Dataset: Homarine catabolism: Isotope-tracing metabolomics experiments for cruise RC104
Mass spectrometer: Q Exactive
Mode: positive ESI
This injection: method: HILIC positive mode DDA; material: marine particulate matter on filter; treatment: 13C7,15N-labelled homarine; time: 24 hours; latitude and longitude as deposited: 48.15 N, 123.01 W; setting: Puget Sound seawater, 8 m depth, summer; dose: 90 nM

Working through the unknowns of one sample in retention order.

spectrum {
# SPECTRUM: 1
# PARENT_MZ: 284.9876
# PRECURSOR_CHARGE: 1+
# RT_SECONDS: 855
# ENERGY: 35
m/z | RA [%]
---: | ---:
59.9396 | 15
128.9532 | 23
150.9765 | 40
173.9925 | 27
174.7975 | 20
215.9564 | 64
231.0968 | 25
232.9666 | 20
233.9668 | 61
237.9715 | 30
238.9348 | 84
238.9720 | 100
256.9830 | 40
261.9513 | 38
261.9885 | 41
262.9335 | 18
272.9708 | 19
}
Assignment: Reads as inorganic or metal-containing ion. (p = 0.80)

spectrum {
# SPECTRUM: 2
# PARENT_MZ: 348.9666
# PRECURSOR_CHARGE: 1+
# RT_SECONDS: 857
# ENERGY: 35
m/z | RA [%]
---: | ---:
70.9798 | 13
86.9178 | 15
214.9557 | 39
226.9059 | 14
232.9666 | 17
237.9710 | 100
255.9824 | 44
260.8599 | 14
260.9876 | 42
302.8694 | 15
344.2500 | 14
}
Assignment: Reads as inorganic or metal-containing ion. (p = 0.80)

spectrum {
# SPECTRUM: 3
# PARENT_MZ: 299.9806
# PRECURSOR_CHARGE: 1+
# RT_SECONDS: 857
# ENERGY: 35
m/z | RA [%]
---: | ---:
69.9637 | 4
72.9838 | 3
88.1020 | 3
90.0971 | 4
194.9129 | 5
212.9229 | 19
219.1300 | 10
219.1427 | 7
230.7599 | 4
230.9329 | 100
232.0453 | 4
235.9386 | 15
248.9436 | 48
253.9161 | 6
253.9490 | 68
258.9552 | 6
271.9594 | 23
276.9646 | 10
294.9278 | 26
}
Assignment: Reads as inorganic or metal-containing ion. (p = 0.80)

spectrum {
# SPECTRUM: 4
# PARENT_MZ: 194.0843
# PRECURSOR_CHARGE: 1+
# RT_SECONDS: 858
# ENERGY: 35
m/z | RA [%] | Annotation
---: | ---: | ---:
58.0659 | 8 | C3H8N+
70.0658 | 2 | 
71.0737 | 7 | 
72.0815 | 63 | C4H10N+
84.0813 | 1 | 
123.0112 | 21 | C3H7O3S+
135.0441 | 27 | 
139.9219 | 1 | 
141.0215 | 3 | 
147.0805 | 4 | 
149.0598 | 3 | 
171.0613 | 2 | 
194.0846 | 100 | precursor
}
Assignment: Tentative composition C7H16NO3S+. (p = 0.77)

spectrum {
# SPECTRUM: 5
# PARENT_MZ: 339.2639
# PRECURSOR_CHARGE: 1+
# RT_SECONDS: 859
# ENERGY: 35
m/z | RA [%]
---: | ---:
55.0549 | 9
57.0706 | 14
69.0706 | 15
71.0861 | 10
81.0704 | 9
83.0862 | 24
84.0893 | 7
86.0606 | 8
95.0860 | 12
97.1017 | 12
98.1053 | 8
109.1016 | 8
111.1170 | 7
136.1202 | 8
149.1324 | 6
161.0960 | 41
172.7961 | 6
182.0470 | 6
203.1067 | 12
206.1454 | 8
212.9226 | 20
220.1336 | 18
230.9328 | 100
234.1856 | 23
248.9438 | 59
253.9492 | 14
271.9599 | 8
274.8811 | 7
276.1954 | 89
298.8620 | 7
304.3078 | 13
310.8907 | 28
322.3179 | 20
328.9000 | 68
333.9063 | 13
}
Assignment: By mass alone: 161.0960 C11H13O+, 149.1324 C11H17+, 111.1170 C8H15+, 109.1016 C8H13+, 97.1017 C7H13+, 95.0860 C7H11+, 86.0606 C4H8NO+, 83.0862 C6H11+, 81.0704 C6H9+, 71.0861 C5H11+. Formula: undetermined. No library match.

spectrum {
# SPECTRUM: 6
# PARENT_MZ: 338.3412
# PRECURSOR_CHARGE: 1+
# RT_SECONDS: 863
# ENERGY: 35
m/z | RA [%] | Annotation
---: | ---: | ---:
55.0550 | 13 | C4H7+
57.0706 | 21 | C4H9+
67.0548 | 7 | C5H7+
69.0705 | 36 | C5H9+
71.0862 | 20 | C5H11+
81.0705 | 20 | C6H9+
83.0861 | 38 | C6H11+
85.1018 | 9 | C6H13+
86.0605 | 5 | C4H8NO+
93.0703 | 11 | C7H9+
95.0859 | 17 | C7H11+
97.0652 | 13 | C6H9O+
97.1016 | 35 | C7H13+
100.0761 | 9 | C5H10NO+
107.0857 | 6 | C8H11+
109.1015 | 13 | C8H13+
111.0807 | 10 | C7H11O+
111.1170 | 13 | C8H15+
114.0915 | 10 | C6H12NO+
121.1013 | 10 | C9H13+
123.1169 | 8 | C9H15+
125.0961 | 4 | C8H13O+
125.1324 | 6 | C9H17+
128.1070 | 6 | C7H14NO+
135.1167 | 14 | C10H15+
139.1116 | 5 | C9H15O+
142.1225 | 5 | C8H16NO+
149.1325 | 11 | C11H17+
163.1481 | 5 | C12H19+
230.9329 | 14 | 
248.9438 | 10 | 
253.9484 | 4 | 
303.3042 | 13 | 
321.3149 | 24 | 
328.8998 | 14 | 
338.3412 | 100 | precursor
}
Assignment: Probably FA 22:1 amide, C22H43NO, as [M+H]+. (p = 0.85)

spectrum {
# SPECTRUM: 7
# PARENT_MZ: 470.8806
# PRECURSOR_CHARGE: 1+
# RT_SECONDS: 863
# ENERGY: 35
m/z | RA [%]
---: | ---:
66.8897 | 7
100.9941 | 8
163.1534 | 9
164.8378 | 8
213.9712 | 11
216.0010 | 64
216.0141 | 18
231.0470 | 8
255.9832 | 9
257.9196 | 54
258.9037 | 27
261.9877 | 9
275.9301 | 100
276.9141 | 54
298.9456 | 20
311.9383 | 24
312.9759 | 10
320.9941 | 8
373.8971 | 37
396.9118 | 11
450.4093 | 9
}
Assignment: Reads as inorganic or metal-containing ion. (p = 0.80)

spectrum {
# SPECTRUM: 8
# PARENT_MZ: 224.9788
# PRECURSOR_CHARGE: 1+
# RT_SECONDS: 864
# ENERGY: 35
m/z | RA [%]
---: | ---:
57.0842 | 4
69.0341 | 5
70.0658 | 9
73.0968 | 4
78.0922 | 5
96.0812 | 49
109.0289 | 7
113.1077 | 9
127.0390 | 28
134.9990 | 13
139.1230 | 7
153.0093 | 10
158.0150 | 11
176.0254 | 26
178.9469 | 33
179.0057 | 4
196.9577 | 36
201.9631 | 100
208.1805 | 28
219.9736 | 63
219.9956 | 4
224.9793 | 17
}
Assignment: By mass alone: 69.0341 C4H5O+. Formula: undetermined. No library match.
